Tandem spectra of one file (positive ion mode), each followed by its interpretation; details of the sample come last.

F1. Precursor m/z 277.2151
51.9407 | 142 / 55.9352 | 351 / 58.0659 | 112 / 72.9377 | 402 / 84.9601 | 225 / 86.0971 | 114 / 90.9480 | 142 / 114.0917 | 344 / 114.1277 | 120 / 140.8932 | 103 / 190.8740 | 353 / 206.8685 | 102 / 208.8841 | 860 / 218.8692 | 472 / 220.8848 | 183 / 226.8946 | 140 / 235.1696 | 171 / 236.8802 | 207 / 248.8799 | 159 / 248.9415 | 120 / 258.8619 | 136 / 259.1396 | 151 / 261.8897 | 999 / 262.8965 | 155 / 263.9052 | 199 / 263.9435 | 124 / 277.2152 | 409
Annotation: Reads as inorganic or metal-containing ion. Confidence 0.80. The spectrum may be mixed. RT 4.4 min. Collision energy 40.

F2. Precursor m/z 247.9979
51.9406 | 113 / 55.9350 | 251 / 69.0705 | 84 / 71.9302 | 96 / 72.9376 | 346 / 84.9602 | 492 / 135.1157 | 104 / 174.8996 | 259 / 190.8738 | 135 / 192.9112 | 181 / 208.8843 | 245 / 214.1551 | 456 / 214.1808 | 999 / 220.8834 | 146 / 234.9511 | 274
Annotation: Reads as inorganic or metal-containing ion. Confidence 0.65. The spectrum may be mixed. RT 4.4 min. Collision energy 40.

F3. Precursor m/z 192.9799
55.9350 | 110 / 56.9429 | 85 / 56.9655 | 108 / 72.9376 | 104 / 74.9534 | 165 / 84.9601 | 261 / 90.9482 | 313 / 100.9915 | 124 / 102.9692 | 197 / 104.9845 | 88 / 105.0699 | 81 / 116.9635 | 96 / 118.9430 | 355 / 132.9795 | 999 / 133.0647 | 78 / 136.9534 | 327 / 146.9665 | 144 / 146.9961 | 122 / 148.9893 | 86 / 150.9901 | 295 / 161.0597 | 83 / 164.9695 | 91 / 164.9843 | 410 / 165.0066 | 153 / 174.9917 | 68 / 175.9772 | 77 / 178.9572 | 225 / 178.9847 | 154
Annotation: Reads as inorganic or metal-containing ion. Confidence 0.80. The spectrum may be mixed. RT 4.4 min. Collision energy 40.

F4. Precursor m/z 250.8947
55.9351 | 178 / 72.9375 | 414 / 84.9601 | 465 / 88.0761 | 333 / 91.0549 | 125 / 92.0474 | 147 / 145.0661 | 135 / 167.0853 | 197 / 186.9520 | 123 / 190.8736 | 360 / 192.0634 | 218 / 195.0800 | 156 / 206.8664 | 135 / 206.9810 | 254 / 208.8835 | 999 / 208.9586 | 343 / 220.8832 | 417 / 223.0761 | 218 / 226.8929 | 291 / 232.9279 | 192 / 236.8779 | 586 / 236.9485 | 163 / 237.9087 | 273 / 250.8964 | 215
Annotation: Reads as inorganic or metal-containing ion. Confidence 0.80. The spectrum may be mixed. RT 4.4 min. Collision energy 40.

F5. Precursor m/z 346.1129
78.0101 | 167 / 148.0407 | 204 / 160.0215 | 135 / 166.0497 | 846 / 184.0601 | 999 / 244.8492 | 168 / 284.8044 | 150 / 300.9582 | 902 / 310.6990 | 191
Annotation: Neutral losses: C6H10O5 to 184.0601, C6H12O6 to 166.0497. Fragments: 184.0601 C8H10NO4+, 166.0497 C8H8NO3+. Ion formula probably C14H20NO9+. Confidence 0.68. RT 4.4 min. Collision energy 40.

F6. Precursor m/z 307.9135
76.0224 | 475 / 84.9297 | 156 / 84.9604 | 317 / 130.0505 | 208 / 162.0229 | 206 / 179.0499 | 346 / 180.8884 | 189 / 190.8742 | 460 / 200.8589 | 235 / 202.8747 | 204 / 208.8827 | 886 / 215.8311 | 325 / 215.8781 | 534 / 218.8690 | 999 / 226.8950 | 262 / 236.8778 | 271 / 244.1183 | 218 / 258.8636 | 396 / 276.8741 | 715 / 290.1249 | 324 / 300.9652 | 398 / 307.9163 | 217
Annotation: Reads as inorganic or metal-containing ion. Confidence 0.65. The spectrum may be mixed. RT 4.4 min. Collision energy 40.

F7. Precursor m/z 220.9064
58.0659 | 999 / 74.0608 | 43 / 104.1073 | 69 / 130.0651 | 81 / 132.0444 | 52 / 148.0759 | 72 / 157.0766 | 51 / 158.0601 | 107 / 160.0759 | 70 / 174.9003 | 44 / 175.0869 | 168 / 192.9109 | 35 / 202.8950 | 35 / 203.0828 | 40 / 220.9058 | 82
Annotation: No confident match or formula. The spectrum may be mixed. RT 4.4 min. Collision energy 40.

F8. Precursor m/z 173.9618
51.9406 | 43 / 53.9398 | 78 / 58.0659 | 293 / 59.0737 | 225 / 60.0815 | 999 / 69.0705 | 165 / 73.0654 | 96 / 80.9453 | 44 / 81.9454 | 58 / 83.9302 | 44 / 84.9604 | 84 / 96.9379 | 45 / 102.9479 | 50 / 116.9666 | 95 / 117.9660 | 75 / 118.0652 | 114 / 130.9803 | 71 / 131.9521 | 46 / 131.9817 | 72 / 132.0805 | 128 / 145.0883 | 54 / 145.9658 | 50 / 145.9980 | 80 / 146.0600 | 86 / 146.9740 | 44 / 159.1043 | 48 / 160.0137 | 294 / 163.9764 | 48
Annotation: Not annotated. The spectrum may be mixed. RT 4.4 min. Collision energy 40.

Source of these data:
Organism: Triticum aestivum
MS platform: Thermo Q Exactive HF-X Orbitrap
Extract: 80% methanol
Strain: Zhengmai 7698
Material: grain
Method: positive polarity, C18
Sample: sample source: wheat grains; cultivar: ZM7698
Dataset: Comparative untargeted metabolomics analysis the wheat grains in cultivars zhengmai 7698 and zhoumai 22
